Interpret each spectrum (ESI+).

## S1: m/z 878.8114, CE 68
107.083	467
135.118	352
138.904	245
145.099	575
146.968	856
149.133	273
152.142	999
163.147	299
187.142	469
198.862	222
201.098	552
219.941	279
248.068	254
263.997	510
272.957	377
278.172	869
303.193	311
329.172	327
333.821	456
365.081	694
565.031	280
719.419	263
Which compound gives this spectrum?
Ion formula probably C55H108NO6+. Some main peaks are unassigned, so the spectrum may be mixed. Retention 827 s.

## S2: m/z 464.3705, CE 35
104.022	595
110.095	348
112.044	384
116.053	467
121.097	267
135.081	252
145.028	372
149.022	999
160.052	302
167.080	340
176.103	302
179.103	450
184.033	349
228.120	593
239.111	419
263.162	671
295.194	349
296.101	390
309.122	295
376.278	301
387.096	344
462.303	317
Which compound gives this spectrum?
Ion formula probably C28H50NO4+. Some main peaks are unassigned, so the spectrum may be mixed. Retention 828 s.

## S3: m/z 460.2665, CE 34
107.084	257
113.060	80	C6H9O2+
119.085	999	C9H11+
120.088	107
123.079	61	C8H11O+
124.081	40
133.084	90
135.079	358	C9H11O+
147.062	65
147.075	66
153.065	41
160.074	54	C10H10NO+
164.074	50
165.159	50
170.042	41
224.067	52
226.214	41	C14H28NO+
232.098	58
240.114	82
295.092	41
Which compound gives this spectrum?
Ion formula probably C26H38NO6+. This scan alone may not settle the call. Retention 831 s.

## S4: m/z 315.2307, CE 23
101.058	44
107.085	49	C8H11+
109.064	999	C7H9O+
110.068	52
119.085	58	C9H11+
123.079	150	C8H11O+
123.118	72
157.101	41	C12H13+
161.130	53
315.228	131	C21H31O2+ precursor
Which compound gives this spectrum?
[M+H]+ of C21H30O2; best candidate, uncertain: progesterone, CC(=O)C1CCC2C3CCC4=CC(=O)CCC4(C)C3CCC12C. Likely class: Steroids and steroid derivatives. Retention 831 s.
Possible structures for C21H30O2 [M+H]+ (probability): 56% progesterone, CC(=O)C1CCC2C3CCC4=CC(=O)CCC4(C)C3CCC12C; 8% C=C1CCC(O)CC1=CC=C1CCCC2(C)C(C(C)=O)CCC12; 7% CC(=O)C1CCC2C1CCC1(C)C2CCC2=CC(=O)CCC21C; 4% CC(C)C12CCC3C(CCC4=CC(=O)CCC43C)C1CCC2=O; 25% none of these

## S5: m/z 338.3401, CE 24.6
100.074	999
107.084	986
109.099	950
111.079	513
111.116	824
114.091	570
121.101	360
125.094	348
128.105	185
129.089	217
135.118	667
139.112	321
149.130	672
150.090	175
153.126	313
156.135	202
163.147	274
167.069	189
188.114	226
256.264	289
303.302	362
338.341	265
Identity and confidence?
The ion is C22H44NO+. This scan alone may not settle the call. Retention 835 s.

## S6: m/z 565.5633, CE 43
281.294	142	C18H37N2+
282.278	933	C18H36NO+
283.284	43
309.322	76
310.308	999	C20H40NO+
311.312	50
Annotation?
Likely N-[2-(hexadecanoylamino)ethyl]octadecanamide, CCCCCCCCCCCCCCCCCC(=O)NCCNC(=O)CCCCCCCCCCCCCCC or a close isomer (C36H72N2O2, [M+H]+). Retention 835 s.
Possible structures for C36H72N2O2 [M+H]+ (probability): 72% N-[2-(hexadecanoylamino)ethyl]octadecanamide, CCCCCCCCCCCCCCCCCC(=O)NCCNC(=O)CCCCCCCCCCCCCCC; 28% none of these

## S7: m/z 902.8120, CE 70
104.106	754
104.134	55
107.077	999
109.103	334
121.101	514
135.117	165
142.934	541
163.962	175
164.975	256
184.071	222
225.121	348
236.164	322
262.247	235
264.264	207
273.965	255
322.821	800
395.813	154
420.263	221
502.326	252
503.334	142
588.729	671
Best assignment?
Ion formula probably C57H108NO6+. Some main peaks are unassigned, so the spectrum may be mixed. Retention 836 s.

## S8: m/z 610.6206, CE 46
174.090	91
281.291	111
282.277	803	C18H36NO+
309.322	74
310.308	999	C20H40NO+
Which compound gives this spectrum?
Ion formula probably C38H80N3O2+. This ion alone may not settle the call. Retention 836 s.

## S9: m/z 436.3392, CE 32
113.057	41
113.096	41	C7H13O+
149.022	999	C8H5O3+
150.025	117
153.080	64
167.031	44
177.061	45
180.034	48
193.120	57
211.146	50	C16H19+
242.110	62
269.036	63
376.256	40
393.226	51
Annotation?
Ion formula probably C26H46NO4+. This scan alone may not settle the call. Retention 836 s.

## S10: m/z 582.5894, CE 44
281.293	83	C18H37N2+
282.277	999	C18H36NO+
Which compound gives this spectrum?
Ion formula probably C36H76N3O2+. Retention 836 s.
Possible structures for C36H72N2O2 [M+NH4]+ (probability): 43% N-[2-(hexadecanoylamino)ethyl]octadecanamide, CCCCCCCCCCCCCCCCCC(=O)NCCNC(=O)CCCCCCCCCCCCCCC; 57% none of these

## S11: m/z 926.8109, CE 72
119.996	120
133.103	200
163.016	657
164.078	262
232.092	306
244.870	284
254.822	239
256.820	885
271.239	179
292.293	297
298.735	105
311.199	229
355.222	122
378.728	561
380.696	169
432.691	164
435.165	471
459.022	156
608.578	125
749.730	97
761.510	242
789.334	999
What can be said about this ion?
Ion formula probably C59H108NO6+. Some main peaks are unassigned, so the spectrum may be mixed. Retention 837 s.

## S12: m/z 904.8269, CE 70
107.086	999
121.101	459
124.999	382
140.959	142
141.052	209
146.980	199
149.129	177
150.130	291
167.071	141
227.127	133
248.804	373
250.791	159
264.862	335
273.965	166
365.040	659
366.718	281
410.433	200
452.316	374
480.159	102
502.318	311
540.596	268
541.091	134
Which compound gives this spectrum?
Ion formula probably C57H110NO6+. This scan alone may not settle the call. Retention 839 s.

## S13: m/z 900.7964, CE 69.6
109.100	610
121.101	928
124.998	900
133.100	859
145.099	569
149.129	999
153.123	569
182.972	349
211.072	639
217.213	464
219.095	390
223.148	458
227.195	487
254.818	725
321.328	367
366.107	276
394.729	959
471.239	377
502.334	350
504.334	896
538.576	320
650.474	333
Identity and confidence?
Ion formula probably C57H106NO6+. Some main peaks are unassigned, so the spectrum may be mixed. Retention 839 s.

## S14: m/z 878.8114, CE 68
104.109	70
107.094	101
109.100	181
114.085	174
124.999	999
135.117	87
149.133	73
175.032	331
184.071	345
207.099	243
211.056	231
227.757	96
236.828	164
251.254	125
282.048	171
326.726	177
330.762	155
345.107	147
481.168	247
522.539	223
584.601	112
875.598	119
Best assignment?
Low-mass fragments fit 135.117 C10H15+, 109.100 C8H13+. No confident formula. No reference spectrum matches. Retention 840 s.

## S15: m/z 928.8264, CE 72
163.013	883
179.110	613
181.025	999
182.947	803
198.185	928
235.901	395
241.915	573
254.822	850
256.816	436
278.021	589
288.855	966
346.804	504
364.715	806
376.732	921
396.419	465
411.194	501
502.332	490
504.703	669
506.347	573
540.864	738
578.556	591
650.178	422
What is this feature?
Ion formula probably C59H110NO6+. Some main peaks are unassigned, so the spectrum may be mixed. Retention 840 s.

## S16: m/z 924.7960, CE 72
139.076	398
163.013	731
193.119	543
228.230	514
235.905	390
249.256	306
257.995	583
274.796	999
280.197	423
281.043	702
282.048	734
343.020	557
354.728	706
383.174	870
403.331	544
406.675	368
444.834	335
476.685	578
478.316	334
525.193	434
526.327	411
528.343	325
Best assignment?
Ion formula probably C59H106NO6+. This scan alone may not settle the call. Some main peaks are unassigned, so the spectrum may be mixed. Retention 841 s.

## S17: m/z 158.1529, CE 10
100.074	15	C5H10NO+ loss of C4H10
102.091	294	C5H12NO+ loss of C4H8
103.094	40
115.051	29
116.103	16
133.064	18
141.025	16
158.153	999	C9H20NO+ precursor
What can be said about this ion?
C9H20NO+; most likely C9H19NO as [M+H]+. No structure assigned. This scan alone may not settle the call. Retention 841 s.

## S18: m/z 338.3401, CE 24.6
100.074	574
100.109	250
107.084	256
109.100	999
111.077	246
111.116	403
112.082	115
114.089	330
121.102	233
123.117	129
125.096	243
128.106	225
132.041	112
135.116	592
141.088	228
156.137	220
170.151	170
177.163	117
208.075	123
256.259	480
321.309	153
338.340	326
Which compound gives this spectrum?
The ion is C22H44NO+. This scan alone may not settle the call. Retention 843 s.

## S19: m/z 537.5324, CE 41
281.292	50
282.278	999	C18H36NO+
283.280	135
What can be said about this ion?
Tentatively N-[2-(hexadecanoylamino)ethyl]hexadecanamide, CCCCCCCCCCCCCCCC(=O)NCCNC(=O)CCCCCCCCCCCCCCC or a related isomer (C34H68N2O2, [M+H]+). Likely class: Fatty Acyls. Retention 843 s.
Possible structures for C34H68N2O2 [M+H]+ (probability): 67% N-[2-(hexadecanoylamino)ethyl]hexadecanamide, CCCCCCCCCCCCCCCC(=O)NCCNC(=O)CCCCCCCCCCCCCCC; 33% none of these

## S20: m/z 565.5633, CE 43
281.293	89	C18H37N2+
282.278	752	C18H36NO+
283.280	83
309.324	54	C20H41N2+
310.308	999	C20H40NO+
311.312	58
Best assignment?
Likely N-[2-(hexadecanoylamino)ethyl]octadecanamide, CCCCCCCCCCCCCCCCCC(=O)NCCNC(=O)CCCCCCCCCCCCCCC or a close isomer (C36H72N2O2, [M+H]+). Retention 843 s.
Possible structures for C36H72N2O2 [M+H]+ (probability): 72% N-[2-(hexadecanoylamino)ethyl]octadecanamide, CCCCCCCCCCCCCCCCCC(=O)NCCNC(=O)CCCCCCCCCCCCCCC; 28% none of these

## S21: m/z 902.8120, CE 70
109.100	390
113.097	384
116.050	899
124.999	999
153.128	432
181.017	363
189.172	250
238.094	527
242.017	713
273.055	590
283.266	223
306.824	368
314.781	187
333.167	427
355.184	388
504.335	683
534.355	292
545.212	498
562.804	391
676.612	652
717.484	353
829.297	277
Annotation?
Ion formula probably C57H108NO6+. Some main peaks are unassigned, so the spectrum may be mixed. Retention 843 s.

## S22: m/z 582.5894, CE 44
281.293	96	C18H37N2+
282.277	999	C18H36NO+
283.279	66
299.304	41	C18H39N2O+
What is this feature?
Ion formula probably C36H76N3O2+. Retention 844 s.
Possible structures for C36H72N2O2 [M+NH4]+ (probability): 43% N-[2-(hexadecanoylamino)ethyl]octadecanamide, CCCCCCCCCCCCCCCCCC(=O)NCCNC(=O)CCCCCCCCCCCCCCC; 57% none of these

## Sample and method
Source: Homo sapiens
Instrument: Agilent 6550 QTOF
Run details: method: RPLC positive mode; material: follicular fluid; clinical group: unexplained infertility; fertility status: UI; sample source: Follicular fluid
Project: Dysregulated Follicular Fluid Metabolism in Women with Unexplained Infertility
